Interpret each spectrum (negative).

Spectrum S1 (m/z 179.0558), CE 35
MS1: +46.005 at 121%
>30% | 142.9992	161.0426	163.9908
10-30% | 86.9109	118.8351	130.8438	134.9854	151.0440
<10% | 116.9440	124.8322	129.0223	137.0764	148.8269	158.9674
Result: Likely formula C6H12O6 ([M-H]-, ion C6H11O6-). Much of the strong signal is not assigned to this ion. tR 4254 s.

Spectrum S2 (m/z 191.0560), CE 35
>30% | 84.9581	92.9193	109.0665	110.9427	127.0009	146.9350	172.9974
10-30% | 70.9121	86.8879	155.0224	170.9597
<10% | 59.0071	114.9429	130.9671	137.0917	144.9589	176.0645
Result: Best ion formula, uncertain: C7H11O6-. Much of the strong signal is not assigned to this ion. The spectrum may be mixed. tR 4334 s.

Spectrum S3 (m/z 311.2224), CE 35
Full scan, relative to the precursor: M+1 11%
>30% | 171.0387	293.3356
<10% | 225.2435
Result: Best ion formula, uncertain: C18H31O4-. This scan alone may not settle the call. Much of the strong signal is not assigned to this ion. tR 4188 s.

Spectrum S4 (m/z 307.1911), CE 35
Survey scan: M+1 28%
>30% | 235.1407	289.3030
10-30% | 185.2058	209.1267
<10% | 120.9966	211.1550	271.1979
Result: Best ion formula, uncertain: C18H27O4-. Much of the strong signal is not assigned to this ion. tR 4185 s.

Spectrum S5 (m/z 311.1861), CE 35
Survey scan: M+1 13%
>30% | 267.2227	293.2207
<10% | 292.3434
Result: Best ion formula, uncertain: C17H27O5-. This scan alone may not settle the call. Much of the strong signal is not assigned to this ion. tR 4272 s.

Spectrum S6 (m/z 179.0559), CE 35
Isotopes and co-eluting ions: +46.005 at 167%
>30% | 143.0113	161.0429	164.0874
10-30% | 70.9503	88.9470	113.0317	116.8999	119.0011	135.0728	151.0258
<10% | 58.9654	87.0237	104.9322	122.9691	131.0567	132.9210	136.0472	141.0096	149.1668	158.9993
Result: Likely formula C6H12O6 ([M-H]-, ion C6H11O6-). Much of the strong signal is not assigned to this ion. tR 4158 s.

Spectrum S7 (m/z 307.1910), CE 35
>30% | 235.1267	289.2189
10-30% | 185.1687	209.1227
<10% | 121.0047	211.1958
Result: Best ion formula, uncertain: C18H27O4-. This scan alone may not settle the call. Much of the strong signal is not assigned to this ion. tR 4220 s.

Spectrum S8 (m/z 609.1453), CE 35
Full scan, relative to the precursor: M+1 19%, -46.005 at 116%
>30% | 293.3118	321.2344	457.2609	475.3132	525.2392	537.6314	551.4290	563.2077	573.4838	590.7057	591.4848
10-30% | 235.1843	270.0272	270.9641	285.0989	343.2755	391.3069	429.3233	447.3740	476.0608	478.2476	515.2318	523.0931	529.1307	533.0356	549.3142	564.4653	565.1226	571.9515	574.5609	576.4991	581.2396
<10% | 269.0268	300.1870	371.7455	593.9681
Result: Best ion formula, uncertain: C27H29O16-. Much of the strong signal is not assigned to this ion. tR 4342 s.

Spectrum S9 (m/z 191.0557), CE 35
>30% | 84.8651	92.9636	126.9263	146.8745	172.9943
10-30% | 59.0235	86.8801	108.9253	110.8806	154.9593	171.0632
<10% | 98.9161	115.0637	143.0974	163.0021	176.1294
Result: Best ion formula, uncertain: C7H11O6-. Much of the strong signal is not assigned to this ion. tR 4215 s.

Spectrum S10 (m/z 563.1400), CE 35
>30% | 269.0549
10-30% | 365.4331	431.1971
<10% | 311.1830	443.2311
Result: The ion is C26H27O14-. This scan alone may not settle the call. Much of the strong signal is not assigned to this ion. The spectrum may be mixed. tR 4248 s.

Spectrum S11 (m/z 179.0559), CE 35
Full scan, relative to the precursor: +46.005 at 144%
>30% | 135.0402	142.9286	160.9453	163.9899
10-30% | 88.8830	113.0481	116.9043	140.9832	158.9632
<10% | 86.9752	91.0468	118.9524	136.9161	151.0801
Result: Best ion formula, uncertain: C6H11O6-. Much of the strong signal is not assigned to this ion. tR 4217 s.

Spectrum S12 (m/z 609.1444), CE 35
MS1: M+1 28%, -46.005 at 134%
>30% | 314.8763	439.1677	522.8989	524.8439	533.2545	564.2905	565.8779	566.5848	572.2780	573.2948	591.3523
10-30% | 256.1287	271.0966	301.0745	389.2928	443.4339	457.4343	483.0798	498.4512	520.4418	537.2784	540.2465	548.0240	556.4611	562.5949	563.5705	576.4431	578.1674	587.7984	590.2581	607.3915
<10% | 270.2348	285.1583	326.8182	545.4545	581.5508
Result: The ion is C27H29O16-. This scan alone may not settle the call. Much of the strong signal is not assigned to this ion. tR 4249 s.

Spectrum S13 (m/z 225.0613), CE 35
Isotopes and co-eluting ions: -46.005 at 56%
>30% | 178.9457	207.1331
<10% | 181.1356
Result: Best ion formula, uncertain: C7H13O8-. This scan alone may not settle the call. Much of the strong signal is not assigned to this ion. tR 4248 s.

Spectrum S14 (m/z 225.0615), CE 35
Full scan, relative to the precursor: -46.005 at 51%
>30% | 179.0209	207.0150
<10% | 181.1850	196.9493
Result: The ion is C7H13O8-. This scan alone may not settle the call. Much of the strong signal is not assigned to this ion. tR 4319 s.

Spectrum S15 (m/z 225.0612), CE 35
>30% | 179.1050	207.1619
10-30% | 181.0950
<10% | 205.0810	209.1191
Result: Best ion formula, uncertain: C7H13O8-. This scan alone may not settle the call. Much of the strong signal is not assigned to this ion. The spectrum may be mixed. tR 4213 s.

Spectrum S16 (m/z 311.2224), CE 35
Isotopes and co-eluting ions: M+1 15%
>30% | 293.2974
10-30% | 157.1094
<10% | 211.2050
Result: Best ion formula, uncertain: C18H31O4-. Much of the strong signal is not assigned to this ion. tR 4224 s.

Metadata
Listed for the study as a whole: Petroselinum crispum, blank sample
MS platform: LTQ-FT (Thermo Fisher Scientific)
This injection: tissue: shoot; treatment: cultivation shelf grown, 15N labeled; organism: Petroselinum crispum; cultivar: Paramount
Project: LC-MS analysis of parsley
